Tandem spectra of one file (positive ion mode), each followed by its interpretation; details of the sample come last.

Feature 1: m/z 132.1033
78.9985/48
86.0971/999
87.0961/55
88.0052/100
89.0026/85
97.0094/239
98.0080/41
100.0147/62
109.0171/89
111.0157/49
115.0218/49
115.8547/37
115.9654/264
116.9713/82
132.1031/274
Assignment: Likely formula C6H13NO2 ([M+H]+, ion C6H14NO2+). This scan alone may not settle the call. (p = 0.92). tR 445 s.
Chance of each structure for C6H13NO2 [M+H]+: Leucine, CC(C)CC(N)C(=O)O (0.47); Isoleucine, CCC(C)C(N)C(=O)O (0.06); not listed (0.47)
Peak assignments: 86.0971: C5H12N+; 132.1031: C6H14NO2+ (precursor)

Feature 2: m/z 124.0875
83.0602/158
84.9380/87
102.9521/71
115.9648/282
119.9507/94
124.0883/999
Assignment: Ion formula C6H10N3+; adduct and structure open. This scan alone may not settle the call. tR 445 s.

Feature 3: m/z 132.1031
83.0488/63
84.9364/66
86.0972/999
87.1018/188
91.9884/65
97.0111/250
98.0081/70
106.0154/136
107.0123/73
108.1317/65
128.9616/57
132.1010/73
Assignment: Likely formula C6H13NO2 ([M+H]+, ion C6H14NO2+). This scan alone may not settle the call. (p = 0.92). tR 446 s.
Chance of each structure for C6H13NO2 [M+H]+: Leucine, CC(C)CC(N)C(=O)O (0.47); Isoleucine, CCC(C)C(N)C(=O)O (0.06); not listed (0.47)
Peak assignments: 83.0488: C5H7O+; 86.0972: C5H12N+; 132.1010: C6H14NO2+ (precursor)

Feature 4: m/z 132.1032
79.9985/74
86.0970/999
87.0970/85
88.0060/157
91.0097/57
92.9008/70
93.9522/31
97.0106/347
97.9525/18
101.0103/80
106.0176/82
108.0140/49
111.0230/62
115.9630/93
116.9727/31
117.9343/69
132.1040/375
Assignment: Likely formula C6H13NO2 ([M+H]+, ion C6H14NO2+). This scan alone may not settle the call. (p = 0.77). tR 446 s.
Peak assignments: 86.0970: C5H12N+

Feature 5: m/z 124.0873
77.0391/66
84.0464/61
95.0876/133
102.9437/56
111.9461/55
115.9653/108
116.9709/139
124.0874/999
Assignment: Best ion formula, uncertain: C6H10N3+. tR 454 s.

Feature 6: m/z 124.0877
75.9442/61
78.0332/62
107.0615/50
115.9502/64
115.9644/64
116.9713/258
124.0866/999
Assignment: Best ion formula, uncertain: C6H10N3+. This scan alone may not settle the call. tR 455 s.

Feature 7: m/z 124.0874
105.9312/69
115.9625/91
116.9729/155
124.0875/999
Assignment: Best ion formula, uncertain: C6H10N3+. tR 456 s.

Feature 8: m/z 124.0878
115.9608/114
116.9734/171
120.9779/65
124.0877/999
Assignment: Best ion formula, uncertain: C6H10N3+. This scan alone may not settle the call. tR 457 s.

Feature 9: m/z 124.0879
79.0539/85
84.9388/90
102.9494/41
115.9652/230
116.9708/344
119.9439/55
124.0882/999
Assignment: Best ion formula, uncertain: C6H10N3+. tR 458 s.

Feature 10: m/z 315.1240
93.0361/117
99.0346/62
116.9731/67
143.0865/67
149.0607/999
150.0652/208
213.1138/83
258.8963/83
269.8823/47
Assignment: Best ion formula, uncertain: C18H19O5+. (p = 0.64). tR 459 s.
Chance of each structure for C18H18O5 [M+H]+: Diethylene glycol dibenzoate, O=C(OCCOCCOC(=O)c1ccccc1)c1ccccc1 (0.16); not listed (0.84)
Peak assignments: 143.0865: C11H11+; 149.0607: C9H9O2+

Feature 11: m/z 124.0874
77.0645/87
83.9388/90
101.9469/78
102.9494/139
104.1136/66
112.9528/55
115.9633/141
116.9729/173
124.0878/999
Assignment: Best ion formula, uncertain: C6H10N3+. This scan alone may not settle the call. tR 460 s.

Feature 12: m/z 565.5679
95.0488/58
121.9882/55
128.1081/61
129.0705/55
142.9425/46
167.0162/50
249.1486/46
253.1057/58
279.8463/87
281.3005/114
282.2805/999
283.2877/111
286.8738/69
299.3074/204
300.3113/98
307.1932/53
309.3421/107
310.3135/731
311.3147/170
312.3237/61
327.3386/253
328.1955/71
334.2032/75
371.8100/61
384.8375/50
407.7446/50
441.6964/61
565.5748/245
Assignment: [M+H]+ of C36H72N2O2; probably N-[2-(hexadecanoylamino)ethyl]octadecanamide, CCCCCCCCCCCCCCCCCC(=O)NCCNC(=O)CCCCCCCCCCCCCCC or a near isomer. This scan alone may not settle the call. (p = 0.73). tR 466 s.
Chance of each structure for C36H72N2O2 [M+H]+: N-[2-(hexadecanoylamino)ethyl]octadecanamide, CCCCCCCCCCCCCCCCCC(=O)NCCNC(=O)CCCCCCCCCCCCCCC (0.73); not listed (0.27)
Peak assignments: 95.0488: C6H7O+; 128.1081: C7H14NO+; 129.0705: C10H9+; 282.2805: C18H36NO+; 299.3074: C18H39N2O+; 327.3386: C20H43N2O+

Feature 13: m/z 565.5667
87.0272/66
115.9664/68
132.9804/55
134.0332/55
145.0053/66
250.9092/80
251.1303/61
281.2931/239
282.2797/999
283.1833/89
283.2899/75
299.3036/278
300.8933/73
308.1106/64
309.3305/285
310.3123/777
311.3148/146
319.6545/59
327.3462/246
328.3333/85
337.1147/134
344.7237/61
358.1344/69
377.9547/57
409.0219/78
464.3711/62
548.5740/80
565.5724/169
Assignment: Best ion formula, uncertain: C36H73N2O2+. (p = 0.52). tR 467 s.
Chance of each structure for C36H72N2O2 [M+H]+: N-[2-(hexadecanoylamino)ethyl]octadecanamide, CCCCCCCCCCCCCCCCCC(=O)NCCNC(=O)CCCCCCCCCCCCCCC (0.29); N-[4-(hexadecanoylamino)butyl]hexadecanamide, CCCCCCCCCCCCCCCC(=O)NCCCCNC(=O)CCCCCCCCCCCCCCC (0.03); not listed (0.68)
Peak assignments: 282.2797: C18H36NO+; 310.3123: C20H40NO+; 565.5724: C36H73N2O2+ (precursor)

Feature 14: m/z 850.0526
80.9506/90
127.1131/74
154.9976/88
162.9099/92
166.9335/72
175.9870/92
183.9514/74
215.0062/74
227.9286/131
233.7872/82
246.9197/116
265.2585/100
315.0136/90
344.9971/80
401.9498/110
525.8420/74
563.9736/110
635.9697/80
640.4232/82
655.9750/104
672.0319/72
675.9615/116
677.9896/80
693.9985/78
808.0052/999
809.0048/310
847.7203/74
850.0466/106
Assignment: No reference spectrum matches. Formula: undetermined. Losses from the precursor: C3H6 to 808.0052. Low-mass fragments fit 127.1131 C8H15O+. tR 468 s.

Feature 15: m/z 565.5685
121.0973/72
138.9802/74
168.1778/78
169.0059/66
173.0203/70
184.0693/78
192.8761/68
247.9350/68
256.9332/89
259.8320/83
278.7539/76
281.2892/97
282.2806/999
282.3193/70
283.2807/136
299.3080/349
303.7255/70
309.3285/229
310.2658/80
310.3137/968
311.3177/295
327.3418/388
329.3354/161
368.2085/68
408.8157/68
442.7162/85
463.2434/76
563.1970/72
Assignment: Ion formula C36H73N2O2+; adduct and structure open. This scan alone may not settle the call. tR 468 s.

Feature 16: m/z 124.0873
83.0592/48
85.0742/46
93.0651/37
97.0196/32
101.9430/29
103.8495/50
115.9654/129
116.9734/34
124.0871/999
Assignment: Ion formula C6H10N3+; adduct and structure open. This scan alone may not settle the call. tR 469 s.

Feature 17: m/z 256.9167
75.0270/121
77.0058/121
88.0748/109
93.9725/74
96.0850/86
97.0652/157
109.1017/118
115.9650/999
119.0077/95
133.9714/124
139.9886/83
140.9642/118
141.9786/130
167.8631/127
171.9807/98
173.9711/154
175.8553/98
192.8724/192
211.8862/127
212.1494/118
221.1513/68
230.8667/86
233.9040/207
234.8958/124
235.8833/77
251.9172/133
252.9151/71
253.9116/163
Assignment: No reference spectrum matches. Formula: undetermined. tR 469 s.

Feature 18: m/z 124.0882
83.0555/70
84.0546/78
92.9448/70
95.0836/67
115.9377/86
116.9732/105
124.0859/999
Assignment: Best ion formula, uncertain: C6H10N3+. This scan alone may not settle the call. tR 470 s.

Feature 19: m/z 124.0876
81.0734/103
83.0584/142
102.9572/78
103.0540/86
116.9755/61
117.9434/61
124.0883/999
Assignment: Ion formula C6H10N3+; adduct and structure open. This scan alone may not settle the call. tR 471 s.

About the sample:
Instrument: maXis
Study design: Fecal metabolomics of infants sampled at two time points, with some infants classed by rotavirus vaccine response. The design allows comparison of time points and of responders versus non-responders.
Run details: run type: blank
Data set: CMI - UVA Fecal Metabolomics 10.11.2018
Accession: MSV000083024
